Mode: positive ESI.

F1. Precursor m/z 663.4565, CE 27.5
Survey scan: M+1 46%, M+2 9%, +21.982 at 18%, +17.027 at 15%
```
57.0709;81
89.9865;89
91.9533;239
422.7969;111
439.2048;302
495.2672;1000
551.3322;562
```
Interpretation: Peaks explained: 551.3322 C34H48O4P+, 495.2672 C30H40O4P+, 439.2048 C26H32O4P+. Likely Tris(2,4-di-tert-butylphenyl)phosphate, CC(C)(C)c1ccc(OP(=O)(Oc2ccc(C(C)(C)C)cc2C(C)(C)C)Oc2ccc(C(C)(C)C)cc2C(C)(C)C)c(C(C)(C)C)c1 or a close isomer (C42H63O4P, [M+H]+). Observed at 1473 s.
Possible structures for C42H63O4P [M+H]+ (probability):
- 38% Tris(2,4-di-tert-butylphenyl)phosphate, CC(C)(C)c1ccc(OP(=O)(Oc2ccc(C(C)(C)C)cc2C(C)(C)C)Oc2ccc(C(C)(C)C)cc2C(C)(C)C)c(C(C)(C)C)c1
- 4% tris(3,5-ditert-butylphenyl) phosphate, CC(C)(C)c1cc(OP(=O)(Oc2cc(C(C)(C)C)cc(C(C)(C)C)c2)Oc2cc(C(C)(C)C)cc(C(C)(C)C)c2)cc(C(C)(C)C)c1
- 58% something else

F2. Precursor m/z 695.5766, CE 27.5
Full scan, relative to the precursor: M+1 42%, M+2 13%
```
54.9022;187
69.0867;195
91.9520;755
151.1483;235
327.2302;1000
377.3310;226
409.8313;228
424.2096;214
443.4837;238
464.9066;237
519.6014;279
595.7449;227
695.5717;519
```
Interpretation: Ion formula C47H76NaO2+; adduct and structure open. This scan alone may not settle the call. Some main peaks are unassigned, so the spectrum may be mixed. Observed at 1482 s.

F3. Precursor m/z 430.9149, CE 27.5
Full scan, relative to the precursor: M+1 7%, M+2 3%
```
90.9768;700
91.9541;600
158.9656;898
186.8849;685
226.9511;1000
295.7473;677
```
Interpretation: Reads as inorganic or metal-containing ion. Observed at 1483 s.

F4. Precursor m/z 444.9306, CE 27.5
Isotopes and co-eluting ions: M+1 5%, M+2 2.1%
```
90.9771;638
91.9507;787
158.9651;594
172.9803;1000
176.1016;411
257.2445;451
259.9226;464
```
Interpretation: Reads as inorganic or metal-containing ion. Observed at 1483 s.

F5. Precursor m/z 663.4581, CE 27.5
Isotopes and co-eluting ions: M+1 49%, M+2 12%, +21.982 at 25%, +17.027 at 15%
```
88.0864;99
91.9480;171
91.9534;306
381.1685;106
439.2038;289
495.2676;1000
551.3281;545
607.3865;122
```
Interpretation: Likely Tris(2,4-di-tert-butylphenyl)phosphate, CC(C)(C)c1ccc(OP(=O)(Oc2ccc(C(C)(C)C)cc2C(C)(C)C)Oc2ccc(C(C)(C)C)cc2C(C)(C)C)c(C(C)(C)C)c1 or a close isomer (C42H63O4P, [M+H]+). Observed at 1497 s.
Possible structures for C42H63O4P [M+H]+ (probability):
- 37% Tris(2,4-di-tert-butylphenyl)phosphate, CC(C)(C)c1ccc(OP(=O)(Oc2ccc(C(C)(C)C)cc2C(C)(C)C)Oc2ccc(C(C)(C)C)cc2C(C)(C)C)c(C(C)(C)C)c1
- 4% tris(3,5-ditert-butylphenyl) phosphate, CC(C)(C)c1cc(OP(=O)(Oc2cc(C(C)(C)C)cc(C(C)(C)C)c2)Oc2cc(C(C)(C)C)cc(C(C)(C)C)c2)cc(C(C)(C)C)c1
- 59% something else

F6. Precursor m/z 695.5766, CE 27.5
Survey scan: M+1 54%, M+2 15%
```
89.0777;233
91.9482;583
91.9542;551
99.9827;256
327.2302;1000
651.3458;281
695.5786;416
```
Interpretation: Tentative composition C47H76NaO2+. Another ion of the same compound would help confirm this. Some main peaks are unassigned, so the spectrum may be mixed. Observed at 1504 s.

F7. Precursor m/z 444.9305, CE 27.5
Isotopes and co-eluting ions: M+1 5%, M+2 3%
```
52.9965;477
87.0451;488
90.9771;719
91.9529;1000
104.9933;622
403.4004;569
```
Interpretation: Reads as inorganic or metal-containing ion. This scan alone may not settle the call. Observed at 1506 s.

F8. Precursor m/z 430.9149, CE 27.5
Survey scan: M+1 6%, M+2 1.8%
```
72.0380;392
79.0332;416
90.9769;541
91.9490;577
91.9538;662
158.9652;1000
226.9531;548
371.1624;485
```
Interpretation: Reads as inorganic or metal-containing ion. Observed at 1509 s.

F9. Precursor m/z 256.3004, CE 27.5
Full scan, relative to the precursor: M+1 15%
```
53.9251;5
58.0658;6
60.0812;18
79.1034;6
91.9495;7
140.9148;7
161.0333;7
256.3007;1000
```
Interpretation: Assigned ions: 60.0812 C3H10N+, 58.0658 C3H8N+. Ion formula C17H38N+; adduct and structure open. Observed at 1514 s.

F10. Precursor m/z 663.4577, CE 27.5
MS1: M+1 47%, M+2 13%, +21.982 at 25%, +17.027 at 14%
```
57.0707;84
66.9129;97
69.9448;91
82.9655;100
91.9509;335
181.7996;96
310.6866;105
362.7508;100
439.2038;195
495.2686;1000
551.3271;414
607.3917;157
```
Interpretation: Main product ions: 551.3271 C34H48O4P+, 495.2686 C30H40O4P+. Likely Tris(2,4-di-tert-butylphenyl)phosphate, CC(C)(C)c1ccc(OP(=O)(Oc2ccc(C(C)(C)C)cc2C(C)(C)C)Oc2ccc(C(C)(C)C)cc2C(C)(C)C)c(C(C)(C)C)c1 or a close isomer (C42H63O4P, [M+H]+). Observed at 1521 s.
Possible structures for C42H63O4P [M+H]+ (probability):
- 37% Tris(2,4-di-tert-butylphenyl)phosphate, CC(C)(C)c1ccc(OP(=O)(Oc2ccc(C(C)(C)C)cc2C(C)(C)C)Oc2ccc(C(C)(C)C)cc2C(C)(C)C)c(C(C)(C)C)c1
- 4% tris(3,5-ditert-butylphenyl) phosphate, CC(C)(C)c1cc(OP(=O)(Oc2cc(C(C)(C)C)cc(C(C)(C)C)c2)Oc2cc(C(C)(C)C)cc(C(C)(C)C)c2)cc(C(C)(C)C)c1
- 59% something else

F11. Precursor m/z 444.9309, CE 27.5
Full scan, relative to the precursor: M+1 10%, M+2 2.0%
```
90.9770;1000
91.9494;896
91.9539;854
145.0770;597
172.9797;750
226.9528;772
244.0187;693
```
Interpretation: Reads as inorganic or metal-containing ion. Observed at 1532 s.

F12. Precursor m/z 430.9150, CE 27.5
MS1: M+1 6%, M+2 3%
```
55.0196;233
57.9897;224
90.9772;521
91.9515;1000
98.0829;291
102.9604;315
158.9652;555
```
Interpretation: Probably not a sample metabolite as such: salt cluster ion, C6O6F9Na4+. Observed at 1532 s.

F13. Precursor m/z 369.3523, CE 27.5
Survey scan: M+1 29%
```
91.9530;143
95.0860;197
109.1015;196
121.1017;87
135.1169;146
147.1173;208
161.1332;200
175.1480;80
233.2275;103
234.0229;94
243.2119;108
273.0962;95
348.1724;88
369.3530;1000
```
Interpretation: Assigned ions: 161.1332 C12H17+, 147.1173 C11H15+. [M+H-H2O]+ of C27H46O; a weak lead is Cholesterol, CC(C)CCCC(C)C1CCC2C3CC=C4CC(O)CCC4(C)C3CCC12C or something close to it. Observed at 1541 s.
Possible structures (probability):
- 24% Cholesterol, CC(C)CCCC(C)C1CCC2C3CC=C4CC(O)CCC4(C)C3CCC12C as [M+H-H2O]+
- 6% 5beta-cholestane-3alpha,7alpha-diol, CC(C)CCCC(C)C1CCC2C3C(O)CC4CC(O)CCC4(C)C3CCC12C as [M+H-2H2O]+
- 5% 5-beta-cholestan-3-beta,6-beta-diol, CC(C)CCCC(C)C1CCC2C3CC(O)C4CC(O)CCC4(C)C3CCC12C as [M+H-2H2O]+
- 4% 5alpha-Hydroxycholesterol, CC(C)CCCC(C)C1CCC2C3CCC4(O)CC(O)CCC4(C)C3CCC12C as [M+H-2H2O]+
- 61% something else

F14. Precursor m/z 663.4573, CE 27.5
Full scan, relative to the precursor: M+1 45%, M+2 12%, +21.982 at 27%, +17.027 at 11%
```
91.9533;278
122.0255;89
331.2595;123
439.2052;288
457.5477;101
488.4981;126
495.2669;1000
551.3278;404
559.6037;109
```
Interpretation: Tentatively Tris(2,4-di-tert-butylphenyl)phosphate, CC(C)(C)c1ccc(OP(=O)(Oc2ccc(C(C)(C)C)cc2C(C)(C)C)Oc2ccc(C(C)(C)C)cc2C(C)(C)C)c(C(C)(C)C)c1 (C42H63O4P, [M+H]+). This scan alone may not settle the call. Observed at 1547 s.
Possible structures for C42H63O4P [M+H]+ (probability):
- 64% Tris(2,4-di-tert-butylphenyl)phosphate, CC(C)(C)c1ccc(OP(=O)(Oc2ccc(C(C)(C)C)cc2C(C)(C)C)Oc2ccc(C(C)(C)C)cc2C(C)(C)C)c(C(C)(C)C)c1
- 6% tris(3,5-ditert-butylphenyl) phosphate, CC(C)(C)c1cc(OP(=O)(Oc2cc(C(C)(C)C)cc(C(C)(C)C)c2)Oc2cc(C(C)(C)C)cc(C(C)(C)C)c2)cc(C(C)(C)C)c1
- 30% something else

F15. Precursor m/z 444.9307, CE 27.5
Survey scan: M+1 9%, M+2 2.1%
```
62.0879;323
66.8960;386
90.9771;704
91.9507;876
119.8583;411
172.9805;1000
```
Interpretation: Reads as inorganic or metal-containing ion. Observed at 1554 s.

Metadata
Source: Mus musculus
Acquired on: Thermo Q Exactive Orbitrap
Study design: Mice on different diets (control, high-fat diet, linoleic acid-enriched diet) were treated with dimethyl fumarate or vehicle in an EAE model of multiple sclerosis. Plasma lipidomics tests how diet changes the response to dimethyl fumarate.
Medium: high-fat diet
Treatment: dimethyl fumarate
Material: blood plasma
Run details: sample source: Plasma; diet: HFD
Title: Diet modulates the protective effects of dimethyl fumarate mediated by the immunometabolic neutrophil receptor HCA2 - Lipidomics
